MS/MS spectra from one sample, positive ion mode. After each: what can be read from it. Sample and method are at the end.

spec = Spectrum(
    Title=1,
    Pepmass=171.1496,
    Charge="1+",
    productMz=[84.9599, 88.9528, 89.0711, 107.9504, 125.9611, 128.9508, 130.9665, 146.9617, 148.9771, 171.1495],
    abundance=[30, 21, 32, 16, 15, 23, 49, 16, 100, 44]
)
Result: Best ion formula, uncertain: C9H19N2O+. Some main peaks are unassigned, so the spectrum may be mixed. RT = 717 s

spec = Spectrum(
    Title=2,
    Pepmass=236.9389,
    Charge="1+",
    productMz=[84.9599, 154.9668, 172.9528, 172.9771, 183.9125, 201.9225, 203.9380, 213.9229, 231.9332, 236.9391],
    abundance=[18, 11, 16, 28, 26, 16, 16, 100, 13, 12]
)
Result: Reads as inorganic or metal-containing ion. Confidence 0.80. RT = 630 s

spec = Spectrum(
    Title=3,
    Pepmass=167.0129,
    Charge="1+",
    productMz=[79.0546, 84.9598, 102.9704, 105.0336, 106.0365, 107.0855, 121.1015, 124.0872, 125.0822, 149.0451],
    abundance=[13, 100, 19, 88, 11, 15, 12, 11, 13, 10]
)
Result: Reads as inorganic or metal-containing ion. This scan alone may not settle the call. Confidence 0.78. RT = 720 s

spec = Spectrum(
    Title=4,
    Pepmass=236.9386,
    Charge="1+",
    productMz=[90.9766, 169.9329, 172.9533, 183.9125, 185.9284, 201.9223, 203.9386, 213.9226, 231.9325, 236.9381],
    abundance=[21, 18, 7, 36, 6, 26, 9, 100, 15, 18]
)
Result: Reads as inorganic or metal-containing ion. Confidence 0.80. RT = 681 s

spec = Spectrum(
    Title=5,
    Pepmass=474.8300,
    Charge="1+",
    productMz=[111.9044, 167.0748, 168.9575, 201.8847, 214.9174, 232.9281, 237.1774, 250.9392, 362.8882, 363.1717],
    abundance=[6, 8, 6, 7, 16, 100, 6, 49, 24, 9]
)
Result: Reads as inorganic or metal-containing ion. Confidence 0.80. RT = 618 s

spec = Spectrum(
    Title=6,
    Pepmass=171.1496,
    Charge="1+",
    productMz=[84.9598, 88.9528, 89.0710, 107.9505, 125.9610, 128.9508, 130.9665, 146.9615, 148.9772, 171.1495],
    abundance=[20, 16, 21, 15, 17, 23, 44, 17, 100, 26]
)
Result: Best ion formula, uncertain: C9H19N2O+. This scan alone may not settle the call. Some main peaks are unassigned, so the spectrum may be mixed. RT = 671 s

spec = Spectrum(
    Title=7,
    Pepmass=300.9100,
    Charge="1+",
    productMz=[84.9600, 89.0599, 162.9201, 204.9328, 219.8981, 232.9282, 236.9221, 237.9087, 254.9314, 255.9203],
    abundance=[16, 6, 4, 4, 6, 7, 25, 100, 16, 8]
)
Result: Reads as inorganic or metal-containing ion. Confidence 0.80. RT = 633 s

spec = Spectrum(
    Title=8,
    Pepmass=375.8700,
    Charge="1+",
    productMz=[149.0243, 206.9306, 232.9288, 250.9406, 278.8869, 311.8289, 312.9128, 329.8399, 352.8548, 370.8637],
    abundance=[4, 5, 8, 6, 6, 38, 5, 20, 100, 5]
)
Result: Reads as inorganic or metal-containing ion. Confidence 0.80. RT = 627 s

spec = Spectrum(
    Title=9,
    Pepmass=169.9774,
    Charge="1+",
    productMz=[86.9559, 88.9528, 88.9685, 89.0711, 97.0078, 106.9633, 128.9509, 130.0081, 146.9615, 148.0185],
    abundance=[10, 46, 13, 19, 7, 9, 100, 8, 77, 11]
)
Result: Reads as metal adduct ion. Confidence 0.53. RT = 634 s

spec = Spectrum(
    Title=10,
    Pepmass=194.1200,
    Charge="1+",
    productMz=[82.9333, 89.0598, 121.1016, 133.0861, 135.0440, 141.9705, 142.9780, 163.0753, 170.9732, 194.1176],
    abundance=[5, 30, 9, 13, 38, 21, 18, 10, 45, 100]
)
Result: Ion formula C11H16NO2+; adduct and structure open. RT = 681 s

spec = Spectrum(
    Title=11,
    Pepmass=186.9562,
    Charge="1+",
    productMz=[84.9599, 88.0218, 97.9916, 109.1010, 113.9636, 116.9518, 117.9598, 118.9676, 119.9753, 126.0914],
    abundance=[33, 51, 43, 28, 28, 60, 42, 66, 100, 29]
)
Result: Reads as inorganic or metal-containing ion. This scan alone may not settle the call. Confidence 0.78. RT = 720 s

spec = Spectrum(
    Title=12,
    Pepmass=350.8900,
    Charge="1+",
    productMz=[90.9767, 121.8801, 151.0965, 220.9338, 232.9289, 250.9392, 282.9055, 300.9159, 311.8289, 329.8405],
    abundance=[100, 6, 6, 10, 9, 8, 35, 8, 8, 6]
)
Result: Reads as inorganic or metal-containing ion. Confidence 0.80. RT = 633 s

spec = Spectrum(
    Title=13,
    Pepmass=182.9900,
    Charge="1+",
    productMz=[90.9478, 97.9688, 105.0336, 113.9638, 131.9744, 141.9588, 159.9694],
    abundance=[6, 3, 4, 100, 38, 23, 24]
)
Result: Reads as inorganic or metal-containing ion. Confidence 0.80. RT = 689 s

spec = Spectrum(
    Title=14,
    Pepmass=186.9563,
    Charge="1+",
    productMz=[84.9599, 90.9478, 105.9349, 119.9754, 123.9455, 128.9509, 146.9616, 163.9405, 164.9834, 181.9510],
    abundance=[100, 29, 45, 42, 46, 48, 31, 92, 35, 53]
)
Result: Reads as inorganic or metal-containing ion. Confidence 0.80. RT = 629 s

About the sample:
Mass spectrometer: Q Exactive
Sample: run type: blank
Project: ONR RatStudy
MassIVE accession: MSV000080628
